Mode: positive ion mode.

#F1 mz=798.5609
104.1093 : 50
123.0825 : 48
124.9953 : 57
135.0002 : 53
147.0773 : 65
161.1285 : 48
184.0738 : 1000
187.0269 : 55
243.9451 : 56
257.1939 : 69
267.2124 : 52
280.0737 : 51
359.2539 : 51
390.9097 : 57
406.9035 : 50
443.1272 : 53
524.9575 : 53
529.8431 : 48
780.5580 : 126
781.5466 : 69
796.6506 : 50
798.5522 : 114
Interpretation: Likely the lipid PC 36:4;O (C44H80NO9P, [M+H]+). Observed at 508 s.
Annotated peaks: 781.5466 C44H78O9P+ (NH3 lost) | 780.5580 C44H79NO8P+ (H2O lost) | 267.2124 C20H27+

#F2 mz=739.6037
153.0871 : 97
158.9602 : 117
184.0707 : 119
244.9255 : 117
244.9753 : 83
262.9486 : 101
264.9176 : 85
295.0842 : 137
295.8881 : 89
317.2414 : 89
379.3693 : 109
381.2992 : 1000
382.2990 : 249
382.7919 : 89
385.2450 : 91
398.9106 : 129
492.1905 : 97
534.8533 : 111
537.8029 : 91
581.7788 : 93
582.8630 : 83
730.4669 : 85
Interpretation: Ion formula probably C42H84NaO8+. A better scan would help confirm this. Observed at 511 s.
Annotated peaks: 153.0871 C7H14NaO2+

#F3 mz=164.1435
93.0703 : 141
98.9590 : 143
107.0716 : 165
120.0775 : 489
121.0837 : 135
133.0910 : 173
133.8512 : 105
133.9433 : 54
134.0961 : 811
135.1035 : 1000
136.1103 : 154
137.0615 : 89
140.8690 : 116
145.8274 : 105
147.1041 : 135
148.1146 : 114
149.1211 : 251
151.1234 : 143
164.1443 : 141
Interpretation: Likely formula C11H17N ([M+H]+, ion C11H18N+). A better scan would help confirm this. Observed at 512 s.
Annotated peaks: 164.1443 C11H18N+ precursor | 136.1103 C9H14N+ (C2H4 lost) | 134.0961 C9H12N+ (C2H6 lost) | 93.0703 C7H9+ (C4H9N lost)

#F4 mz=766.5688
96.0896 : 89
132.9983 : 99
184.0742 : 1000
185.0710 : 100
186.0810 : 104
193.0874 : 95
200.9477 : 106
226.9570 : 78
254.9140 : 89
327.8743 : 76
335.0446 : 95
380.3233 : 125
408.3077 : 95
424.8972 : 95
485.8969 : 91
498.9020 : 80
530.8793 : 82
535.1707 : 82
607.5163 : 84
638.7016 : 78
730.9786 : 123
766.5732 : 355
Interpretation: Ion formula probably C44H81NO7P+. Likely class: Glycerophospholipids. Observed at 514 s.
Annotated peaks: 766.5732 C44H81NO7P+ precursor | 193.0874 C11H13O3+

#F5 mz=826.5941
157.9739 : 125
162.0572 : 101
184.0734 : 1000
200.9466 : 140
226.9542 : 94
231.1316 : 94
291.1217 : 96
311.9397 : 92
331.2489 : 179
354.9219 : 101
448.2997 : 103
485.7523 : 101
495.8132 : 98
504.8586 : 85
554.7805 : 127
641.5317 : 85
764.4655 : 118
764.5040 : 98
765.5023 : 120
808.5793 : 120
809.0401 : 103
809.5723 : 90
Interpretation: Likely the lipid PC 38:4;O (C46H84NO9P, [M+H]+). Observed at 529 s.
Annotated peaks: 809.5723 C46H82O9P+ (NH3 lost) | 808.5793 C46H83NO8P+ (H2O lost) | 331.2489 C18H35O5+ | 184.0734 C5H15NO4P+

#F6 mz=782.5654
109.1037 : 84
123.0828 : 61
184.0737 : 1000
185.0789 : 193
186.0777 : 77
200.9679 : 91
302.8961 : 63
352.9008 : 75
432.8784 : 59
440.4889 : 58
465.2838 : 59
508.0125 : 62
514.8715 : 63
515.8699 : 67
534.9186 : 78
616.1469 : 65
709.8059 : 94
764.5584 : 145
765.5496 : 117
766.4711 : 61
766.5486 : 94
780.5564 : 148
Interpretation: Likely the lipid PC 36:4 (C44H80NO8P, [M+H]+). Observed at 549 s.
Annotated peaks: 765.5496 C44H78O8P+ (NH3 lost) | 764.5584 C44H79NO7P+ (H2O lost)

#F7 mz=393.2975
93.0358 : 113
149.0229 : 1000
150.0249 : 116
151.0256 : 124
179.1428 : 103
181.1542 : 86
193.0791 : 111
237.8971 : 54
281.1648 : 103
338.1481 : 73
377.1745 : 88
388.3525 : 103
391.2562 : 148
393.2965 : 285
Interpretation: The ion is C22H42NaO4+. A better scan would help confirm this. Observed at 553 s.

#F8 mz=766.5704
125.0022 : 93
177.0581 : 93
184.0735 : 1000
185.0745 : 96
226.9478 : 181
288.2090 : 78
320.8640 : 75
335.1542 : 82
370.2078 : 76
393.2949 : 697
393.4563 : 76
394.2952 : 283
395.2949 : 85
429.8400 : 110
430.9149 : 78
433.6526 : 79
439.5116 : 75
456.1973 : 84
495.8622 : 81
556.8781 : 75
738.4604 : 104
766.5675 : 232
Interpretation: Ion formula probably C44H81NO7P+. Observed at 558 s.

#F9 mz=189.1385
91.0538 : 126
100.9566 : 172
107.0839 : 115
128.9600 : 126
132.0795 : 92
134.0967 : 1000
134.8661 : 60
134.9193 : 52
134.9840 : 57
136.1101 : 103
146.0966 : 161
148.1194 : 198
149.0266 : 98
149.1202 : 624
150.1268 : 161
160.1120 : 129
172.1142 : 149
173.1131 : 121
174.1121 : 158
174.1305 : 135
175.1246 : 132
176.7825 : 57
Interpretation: Likely formula C12H16N2 ([M+H]+, ion C12H17N2+). Observed at 562 s.
Annotated peaks: 175.1246 C11H15N2+ (CH2 lost) | 160.1120 C11H14N+ (CH3N lost) | 150.1268 C10H16N+ (C2HN lost) | 146.0966 C10H12N+ (C2H5N lost) | 134.0967 C9H12N+ (C3H5N lost) | 132.0795 C9H10N+ (C3H7N lost) | 107.0839 C8H11+ (C4H6N2 lost) | 91.0538 C7H7+ (C5H10N2 lost)
Structure candidates for C12H16N2 [M+H]+, most likely first: Cc1cccc(N2C=CNCC2)c1C (in silico) 0.04 | Cc1ccc(N2C=CNCC2)c(C)c1 (in silico) 0.04 | Cc1ccc(N2C=CNCC2)cc1C (in silico) 0.04 | none of these 0.88

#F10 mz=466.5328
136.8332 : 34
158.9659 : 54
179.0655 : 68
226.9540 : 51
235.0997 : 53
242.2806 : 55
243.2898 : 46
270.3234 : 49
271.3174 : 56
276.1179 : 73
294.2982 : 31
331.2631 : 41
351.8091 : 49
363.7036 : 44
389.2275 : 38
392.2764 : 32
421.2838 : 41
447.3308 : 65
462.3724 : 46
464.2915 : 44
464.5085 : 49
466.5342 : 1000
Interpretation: Ion formula probably C32H68N+. A better scan would help confirm this. Observed at 577 s.

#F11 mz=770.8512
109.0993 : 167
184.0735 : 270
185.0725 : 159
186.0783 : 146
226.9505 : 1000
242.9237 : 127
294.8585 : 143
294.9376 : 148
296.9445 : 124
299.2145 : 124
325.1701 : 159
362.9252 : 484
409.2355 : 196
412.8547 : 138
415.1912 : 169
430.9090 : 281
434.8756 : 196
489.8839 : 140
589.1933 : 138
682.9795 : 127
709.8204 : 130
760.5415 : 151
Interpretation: Reads as salt cluster ion (C11H7O18F6Na10+). A better scan would help confirm this. Observed at 582 s.

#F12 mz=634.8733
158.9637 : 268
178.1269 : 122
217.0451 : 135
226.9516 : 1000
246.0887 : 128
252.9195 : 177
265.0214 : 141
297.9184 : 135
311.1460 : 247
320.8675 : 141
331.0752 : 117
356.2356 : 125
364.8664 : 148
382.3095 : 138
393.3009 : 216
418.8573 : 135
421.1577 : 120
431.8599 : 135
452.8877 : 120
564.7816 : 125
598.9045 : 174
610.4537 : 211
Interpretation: Likely inorganic or metal-containing ion. A better scan would help confirm this. Observed at 585 s.

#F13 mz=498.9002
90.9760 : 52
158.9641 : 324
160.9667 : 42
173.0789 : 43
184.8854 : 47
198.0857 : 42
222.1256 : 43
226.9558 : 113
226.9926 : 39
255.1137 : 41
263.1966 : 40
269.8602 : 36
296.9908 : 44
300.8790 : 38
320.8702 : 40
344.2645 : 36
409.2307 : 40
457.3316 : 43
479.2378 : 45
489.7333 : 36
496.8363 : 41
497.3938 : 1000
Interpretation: Likely inorganic or metal-containing ion. A better scan would help confirm this. Observed at 589 s.

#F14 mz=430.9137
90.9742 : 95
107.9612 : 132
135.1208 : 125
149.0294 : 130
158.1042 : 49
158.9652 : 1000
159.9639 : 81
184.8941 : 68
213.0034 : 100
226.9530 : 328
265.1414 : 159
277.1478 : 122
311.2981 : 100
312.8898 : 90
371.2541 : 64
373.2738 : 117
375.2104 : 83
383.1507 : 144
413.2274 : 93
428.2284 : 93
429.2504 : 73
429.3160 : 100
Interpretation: Likely inorganic or metal-containing ion. A better scan would help confirm this. Observed at 593 s.

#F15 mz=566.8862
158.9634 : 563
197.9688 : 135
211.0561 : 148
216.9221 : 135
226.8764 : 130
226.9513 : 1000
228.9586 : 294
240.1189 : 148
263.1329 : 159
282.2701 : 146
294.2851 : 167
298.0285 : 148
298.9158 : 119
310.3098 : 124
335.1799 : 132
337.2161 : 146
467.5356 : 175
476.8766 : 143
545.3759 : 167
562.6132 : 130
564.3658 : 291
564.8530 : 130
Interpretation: Likely inorganic or metal-containing ion. A better scan would help confirm this. Observed at 593 s.

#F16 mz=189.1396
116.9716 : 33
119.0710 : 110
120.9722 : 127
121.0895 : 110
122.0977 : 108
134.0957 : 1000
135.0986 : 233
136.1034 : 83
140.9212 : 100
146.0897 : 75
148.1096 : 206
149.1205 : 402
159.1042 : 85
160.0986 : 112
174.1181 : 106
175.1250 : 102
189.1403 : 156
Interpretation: Likely formula C12H16N2 ([M+H]+, ion C12H17N2+). Observed at 597 s.
Annotated peaks: 189.1403 C12H17N2+ precursor | 134.0957 C9H12N+ (C3H5N lost) | 122.0977 C8H12N+ (C4H5N lost)

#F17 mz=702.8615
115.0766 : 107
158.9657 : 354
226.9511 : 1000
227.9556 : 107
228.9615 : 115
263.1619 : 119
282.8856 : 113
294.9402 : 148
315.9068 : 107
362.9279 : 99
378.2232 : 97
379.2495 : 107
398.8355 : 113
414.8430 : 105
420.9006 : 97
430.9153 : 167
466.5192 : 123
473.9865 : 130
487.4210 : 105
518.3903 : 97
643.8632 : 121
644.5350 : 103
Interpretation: Reads as salt cluster ion (C7H14O21P2Na9+). A better scan would help confirm this. Observed at 597 s.

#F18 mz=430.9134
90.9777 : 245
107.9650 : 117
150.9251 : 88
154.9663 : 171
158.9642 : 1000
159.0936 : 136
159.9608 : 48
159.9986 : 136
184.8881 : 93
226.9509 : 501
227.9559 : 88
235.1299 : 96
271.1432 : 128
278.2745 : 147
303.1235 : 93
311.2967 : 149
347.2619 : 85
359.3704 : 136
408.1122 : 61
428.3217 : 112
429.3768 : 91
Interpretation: Likely inorganic or metal-containing ion. A better scan would help confirm this. Observed at 622 s.

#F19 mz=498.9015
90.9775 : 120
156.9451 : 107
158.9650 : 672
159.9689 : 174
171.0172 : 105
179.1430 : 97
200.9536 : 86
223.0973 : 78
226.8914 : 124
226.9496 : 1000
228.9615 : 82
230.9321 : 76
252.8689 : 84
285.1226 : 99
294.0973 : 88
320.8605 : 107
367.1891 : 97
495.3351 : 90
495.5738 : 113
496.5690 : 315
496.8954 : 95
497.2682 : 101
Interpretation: Likely inorganic or metal-containing ion. A better scan would help confirm this. Observed at 629 s.

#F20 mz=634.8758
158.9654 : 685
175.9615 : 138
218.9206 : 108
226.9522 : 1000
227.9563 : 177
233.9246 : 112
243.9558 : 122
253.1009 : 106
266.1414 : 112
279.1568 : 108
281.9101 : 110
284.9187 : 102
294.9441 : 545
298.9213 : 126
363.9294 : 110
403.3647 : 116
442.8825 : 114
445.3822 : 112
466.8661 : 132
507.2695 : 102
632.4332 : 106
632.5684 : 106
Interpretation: Likely inorganic or metal-containing ion. A better scan would help confirm this. Observed at 634 s.

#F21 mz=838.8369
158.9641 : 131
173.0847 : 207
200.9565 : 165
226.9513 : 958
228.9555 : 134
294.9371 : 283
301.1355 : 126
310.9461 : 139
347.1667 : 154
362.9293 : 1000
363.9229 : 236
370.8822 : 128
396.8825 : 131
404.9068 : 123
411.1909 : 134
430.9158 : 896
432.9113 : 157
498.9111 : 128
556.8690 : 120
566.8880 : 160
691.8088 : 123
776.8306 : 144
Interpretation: Reads as salt cluster ion (C9H8O17F12P2Na7+). A better scan would help confirm this. Observed at 642 s.

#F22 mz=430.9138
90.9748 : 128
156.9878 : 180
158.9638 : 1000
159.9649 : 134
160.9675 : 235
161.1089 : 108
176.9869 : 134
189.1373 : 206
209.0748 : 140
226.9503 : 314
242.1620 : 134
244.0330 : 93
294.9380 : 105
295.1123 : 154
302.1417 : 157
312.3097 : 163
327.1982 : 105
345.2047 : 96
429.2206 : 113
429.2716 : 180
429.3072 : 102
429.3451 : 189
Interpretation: Likely inorganic or metal-containing ion. A better scan would help confirm this. Observed at 656 s.

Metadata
Organism or sample type: Acropora yongei
Instrument: maXis
Method: C18 UPLC, positive ESI, maXis Q-TOF
Extract: 70% methanol
Material: coral tissue extract
Dataset: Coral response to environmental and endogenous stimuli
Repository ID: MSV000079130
